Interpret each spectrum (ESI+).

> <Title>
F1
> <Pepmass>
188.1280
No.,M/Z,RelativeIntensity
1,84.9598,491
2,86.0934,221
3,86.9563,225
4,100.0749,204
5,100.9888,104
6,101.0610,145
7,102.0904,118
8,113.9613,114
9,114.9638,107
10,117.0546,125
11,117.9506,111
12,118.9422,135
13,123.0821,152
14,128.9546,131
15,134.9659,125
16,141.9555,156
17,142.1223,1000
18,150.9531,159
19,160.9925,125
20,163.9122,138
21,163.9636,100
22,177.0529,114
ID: The ion is C9H18NO3+. This scan alone may not settle the call. Much of the strong signal is not assigned to this ion. Retention time: 0.8 min.

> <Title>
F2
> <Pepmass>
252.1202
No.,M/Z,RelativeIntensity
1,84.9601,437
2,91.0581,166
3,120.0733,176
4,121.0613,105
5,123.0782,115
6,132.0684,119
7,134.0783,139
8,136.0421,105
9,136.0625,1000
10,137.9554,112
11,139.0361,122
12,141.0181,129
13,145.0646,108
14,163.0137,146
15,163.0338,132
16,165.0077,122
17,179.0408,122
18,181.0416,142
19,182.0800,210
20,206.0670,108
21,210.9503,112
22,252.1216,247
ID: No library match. No confident formula. Mass differences fit C5H7NO3 to 123.0782. Retention time: 0.9 min.

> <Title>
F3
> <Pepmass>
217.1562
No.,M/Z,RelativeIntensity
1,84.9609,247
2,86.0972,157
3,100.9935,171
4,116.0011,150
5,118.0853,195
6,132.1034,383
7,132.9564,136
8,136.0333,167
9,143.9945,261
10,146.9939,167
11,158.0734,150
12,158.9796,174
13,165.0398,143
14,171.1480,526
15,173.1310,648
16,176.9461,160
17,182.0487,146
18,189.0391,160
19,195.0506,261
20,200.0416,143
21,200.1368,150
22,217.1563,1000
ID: Best ion formula, uncertain: C10H21N2O3+. This scan alone may not settle the call. Much of the strong signal is not assigned to this ion. Retention time: 1.1 min.

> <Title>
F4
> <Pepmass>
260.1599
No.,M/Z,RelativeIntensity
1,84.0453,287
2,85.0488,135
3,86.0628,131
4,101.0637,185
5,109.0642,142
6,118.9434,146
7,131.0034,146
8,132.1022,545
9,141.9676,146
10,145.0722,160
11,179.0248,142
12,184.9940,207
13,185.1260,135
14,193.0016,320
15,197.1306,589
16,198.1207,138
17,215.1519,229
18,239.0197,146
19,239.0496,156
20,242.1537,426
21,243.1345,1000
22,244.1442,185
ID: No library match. No confident formula. Mass differences fit NH3 to 243.1345. Fragments with one fitting formula: 84.0453 C4H6NO+. Retention time: 1.4 min.

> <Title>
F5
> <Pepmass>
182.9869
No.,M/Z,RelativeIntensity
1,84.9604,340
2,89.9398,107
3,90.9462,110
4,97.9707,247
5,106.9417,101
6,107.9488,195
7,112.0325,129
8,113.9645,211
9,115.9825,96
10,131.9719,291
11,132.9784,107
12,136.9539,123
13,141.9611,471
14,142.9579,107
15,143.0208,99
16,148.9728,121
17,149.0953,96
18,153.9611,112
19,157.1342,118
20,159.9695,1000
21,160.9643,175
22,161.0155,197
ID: Reads as inorganic or metal-containing ion. (p = 0.65). Retention time: 1.6 min.

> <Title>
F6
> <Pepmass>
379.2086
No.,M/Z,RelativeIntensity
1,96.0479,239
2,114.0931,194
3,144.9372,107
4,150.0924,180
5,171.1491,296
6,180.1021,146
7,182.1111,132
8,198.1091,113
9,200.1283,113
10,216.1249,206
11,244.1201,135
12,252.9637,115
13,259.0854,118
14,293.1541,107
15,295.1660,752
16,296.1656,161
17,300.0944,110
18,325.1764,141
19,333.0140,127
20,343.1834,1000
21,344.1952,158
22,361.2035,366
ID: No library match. No confident formula. Mass differences fit 3 H2O to 325.1764. Fragments with one fitting formula: 150.0924 C9H12NO+. Retention time: 1.8 min.

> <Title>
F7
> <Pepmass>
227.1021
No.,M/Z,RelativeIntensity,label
1,81.0349,54,
2,96.0444,65,C5H6NO+
3,105.0333,311,C7H5O+
4,106.0392,69,
5,108.0875,78,
6,116.0730,185,
7,125.9845,67,
8,128.9278,76,
9,136.0810,65,
10,140.0292,76,
11,145.1008,72,
12,149.0601,1000,C9H9O2+
13,149.1703,67,
14,150.0314,100,C8H6O3+•
15,150.0558,76,C8H8NO2+
16,158.9855,61,
17,171.1144,69,C8H15N2O2+
18,176.0306,67,
19,183.1412,61,
20,191.0622,80,
21,221.0963,67,
22,223.0423,57,
ID: Best ion formula, uncertain: C10H15N2O4+. This scan alone may not settle the call. (p = 0.84). Retention time: 2.4 min.

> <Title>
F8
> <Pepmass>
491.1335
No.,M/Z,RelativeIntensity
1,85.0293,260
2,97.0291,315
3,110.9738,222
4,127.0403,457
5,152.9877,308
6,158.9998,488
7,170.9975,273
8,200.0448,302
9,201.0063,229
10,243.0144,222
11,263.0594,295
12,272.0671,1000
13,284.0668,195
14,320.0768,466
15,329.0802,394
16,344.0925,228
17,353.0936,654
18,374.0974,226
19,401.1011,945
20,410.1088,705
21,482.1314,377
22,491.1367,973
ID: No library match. No confident formula. Mass differences fit C6H10O5 to 329.0802. Fragments with one fitting formula: 127.0403 C6H7O3+, 97.0291 C5H5O2+, 85.0293 C4H5O2+. Retention time: 2.5 min.

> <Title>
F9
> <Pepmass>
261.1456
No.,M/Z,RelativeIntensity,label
1,84.0446,578,C4H6NO+
2,84.0805,120,C5H10N+
3,86.0959,718,C5H12N+
4,87.0994,118,
5,96.0435,85,
6,102.0521,83,
7,110.0712,118,
8,130.0501,290,C5H8NO3+
9,132.1026,1000,C6H14NO2+
10,143.9742,87,
11,149.9824,76,
12,155.1048,76,
13,159.0970,102,
14,205.0882,113,
15,229.0420,78,
16,239.1691,90,
17,241.1291,92,
18,242.1650,107,
19,244.1232,223,
20,245.1227,100,
21,246.1771,76,
22,261.1473,417,C11H21N2O5+ precursor
ID: Tentatively gamma-Glutamylleucine, CC(C)CC(NC(=O)CCC(N)C(=O)O)C(=O)O or a related isomer (C11H20N2O5, [M+H]+). Class: Carboxylic acids and derivatives. (p = 0.58). Retention time: 2.6 min.
Ranked candidates for C11H20N2O5 [M+H]+: gamma-Glutamylleucine, CC(C)CC(NC(=O)CCC(N)C(=O)O)C(=O)O 0.30; gamma-Glu-Ile, CCC(C)C(NC(=O)CCC(N)C(=O)O)C(=O)O 0.30; Glu-Leu, CC(C)CC(NC(=O)C(N)CCC(=O)O)C(=O)O 0.04; 2-[[(4S)-4-amino-4-carboxybutanoyl]amino]hexanoic acid, CCCCC(NC(=O)CCC(N)C(=O)O)C(=O)O 0.04; something else 0.32

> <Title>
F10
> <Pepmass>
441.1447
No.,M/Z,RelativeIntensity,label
1,85.0279,28,C4H5O2+
2,92.0503,35,C6H6N+
3,94.0658,56,C6H8N+
4,95.0614,31,C5H7N2+
5,99.0396,20,
6,108.0452,67,C6H6NO+
7,110.0687,23,
8,122.0599,27,C7H8NO+
9,124.0411,25,
10,124.0873,156,C6H10N3+
11,127.0442,30,
12,145.0522,23,C7H5N4+
13,153.0438,32,
14,186.0330,38,C6H8N3O2S+
15,204.0455,116,
16,215.1384,22,
17,231.1003,22,C12H13N3O2+•
18,238.1104,29,
19,279.0957,32,
20,318.0643,65,
21,321.0964,28,C14H15N3O6+•
22,441.1454,1000,C18H25N4O7S+ precursor
ID: [M+H]+ of C18H24N4O7S; best candidate, uncertain: Cc1cc(C)nc(NS(=O)(=O)c2ccc(NC3OC(CO)C(O)C(O)C3O)cc2)n1. Class: Benzene and substituted derivatives. (p = 0.70). Retention time: 2.6 min.
Ranked candidates for C18H24N4O7S [M+H]+: Cc1cc(C)nc(NS(=O)(=O)c2ccc(NC3OC(CO)C(O)C(O)C3O)cc2)n1 0.70; something else 0.30

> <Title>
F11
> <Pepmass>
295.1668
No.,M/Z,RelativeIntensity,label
1,86.0970,109,C5H12N+
2,91.0542,125,C7H7+
3,95.0866,57,C7H11+
4,98.0955,52,
5,99.1047,44,
6,111.0803,52,C7H11O+
7,114.0905,67,
8,116.1074,42,C6H14NO+
9,119.0486,117,
10,136.0759,1000,C8H10NO+
11,137.0807,97,
12,144.0822,248,C10H10N+
13,149.1118,42,
14,158.1178,309,C8H16NO2+
15,159.1245,44,
16,182.0188,76,
17,225.1603,42,C12H21N2O2+
18,238.1740,80,
19,250.1510,42,
20,275.1401,45,
21,293.1456,53,
22,295.1675,126,C15H23N2O4+ precursor
ID: Tentatively H-Tyr-Leu-OH, CC(C)CC(NC(=O)C(N)Cc1ccc(O)cc1)C(=O)O or a related isomer (C15H22N2O4, [M+H]+). Class: Carboxylic acids and derivatives. (p = 0.58). Retention time: 2.7 min.
Ranked candidates for C15H22N2O4 [M+H]+: H-Tyr-Leu-OH, CC(C)CC(NC(=O)C(N)Cc1ccc(O)cc1)C(=O)O 0.09; CCCCC(NC(=O)C(N)Cc1ccc(O)cc1)C(=O)O 0.06; H-Tyr-Ile-OH, CCC(C)C(NC(=O)C(N)Cc1ccc(O)cc1)C(=O)O 0.04; something else 0.81

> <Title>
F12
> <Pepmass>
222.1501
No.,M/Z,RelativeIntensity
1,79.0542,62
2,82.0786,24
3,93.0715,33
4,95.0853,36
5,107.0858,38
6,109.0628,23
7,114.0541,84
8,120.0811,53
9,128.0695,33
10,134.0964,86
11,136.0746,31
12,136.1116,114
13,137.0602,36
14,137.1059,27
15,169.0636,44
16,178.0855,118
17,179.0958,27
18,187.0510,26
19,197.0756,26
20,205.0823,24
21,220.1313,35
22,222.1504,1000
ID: Best ion formula, uncertain: C13H20NO2+. Retention time: 2.7 min.

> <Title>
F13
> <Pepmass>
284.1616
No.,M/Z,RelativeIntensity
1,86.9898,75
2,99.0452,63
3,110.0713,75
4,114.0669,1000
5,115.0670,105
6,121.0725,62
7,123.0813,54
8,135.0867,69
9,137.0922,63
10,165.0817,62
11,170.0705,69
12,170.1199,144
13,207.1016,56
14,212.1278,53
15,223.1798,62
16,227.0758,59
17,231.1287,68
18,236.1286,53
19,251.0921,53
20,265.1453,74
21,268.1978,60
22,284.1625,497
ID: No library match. No confident formula. Fragments with one fitting formula: 123.0813 C8H11O+, 110.0713 C5H8N3+, 99.0452 C5H7O2+. Retention time: 2.8 min.

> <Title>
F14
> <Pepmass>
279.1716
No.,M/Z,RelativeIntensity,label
1,81.0675,51,
2,85.0283,44,C4H5O2+
3,86.0965,1000,C5H12N+
4,87.1013,68,
5,103.0552,35,
6,108.0448,28,
7,118.0676,27,
8,119.0853,25,
9,120.0809,714,C8H10N+
10,121.0840,113,
11,123.0801,35,
12,132.1002,34,
13,136.0627,33,
14,147.0943,41,
15,166.0898,69,
16,167.0743,31,
17,204.0487,34,
18,218.1571,26,
19,243.1262,44,
20,260.1669,24,
21,263.1354,38,
22,279.1715,112,C15H23N2O3+ precursor
ID: Tentatively H-Leu-Phe-OH, CC(C)CC(N)C(=O)NC(Cc1ccccc1)C(=O)O or a related isomer (C15H22N2O3, [M+H]+). (p = 0.50). Retention time: 2.8 min.
Ranked candidates for C15H22N2O3 [M+H]+: H-Leu-Phe-OH, CC(C)CC(N)C(=O)NC(Cc1ccccc1)C(=O)O 0.50; H-Ile-Phe, CCC(C)C(N)C(=O)NC(Cc1ccccc1)C(=O)O 0.06; something else 0.44

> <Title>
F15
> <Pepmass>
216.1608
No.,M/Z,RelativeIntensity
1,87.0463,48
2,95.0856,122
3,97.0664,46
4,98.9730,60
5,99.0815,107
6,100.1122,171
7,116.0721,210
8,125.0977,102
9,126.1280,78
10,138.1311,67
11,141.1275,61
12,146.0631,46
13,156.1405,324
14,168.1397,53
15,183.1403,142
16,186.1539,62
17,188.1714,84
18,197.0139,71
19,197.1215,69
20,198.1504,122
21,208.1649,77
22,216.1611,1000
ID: Ion C11H22NO3+, likely [M+H]+ of C11H21NO3; structure open. Retention time: 3.0 min.

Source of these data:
Source: Homo sapiens
MS platform: maXis
Treatment: antibiotic use within <1 month
Material: stool
Extract: 90% EtOH
Clinical group: vaginal birth
Title: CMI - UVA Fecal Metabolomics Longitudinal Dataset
